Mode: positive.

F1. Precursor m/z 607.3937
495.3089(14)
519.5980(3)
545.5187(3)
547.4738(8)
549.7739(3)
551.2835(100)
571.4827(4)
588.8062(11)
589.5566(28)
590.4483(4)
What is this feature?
Ion formula probably C38H56O4P+. A better scan would help confirm this. Much of the strong signal is not assigned to this ion. tR 1786 s.

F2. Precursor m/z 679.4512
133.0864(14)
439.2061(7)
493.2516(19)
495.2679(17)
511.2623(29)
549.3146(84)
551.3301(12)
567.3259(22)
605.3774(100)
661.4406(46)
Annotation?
Mass differences fit H2O to 661.4406. Small ions: 133.0864 C6H13O3+. Formula candidates: C32H63N4O11+ 0.16. tR 1808 s.

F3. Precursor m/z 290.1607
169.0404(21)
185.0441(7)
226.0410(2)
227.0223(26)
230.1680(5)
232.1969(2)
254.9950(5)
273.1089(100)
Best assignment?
Ion formula C13H24NO6+; adduct and structure open. A better scan would help confirm this. Much of the strong signal is not assigned to this ion. tR 1810 s.

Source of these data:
Species: Homo sapiens
Acquired on: LTQ Orbitrap Velos
Strain: HEK293T-ACE2
Time: 24 h
Material: cells
Treatment: SARS-CoV-2 infection (USA-WA1/2020)
Data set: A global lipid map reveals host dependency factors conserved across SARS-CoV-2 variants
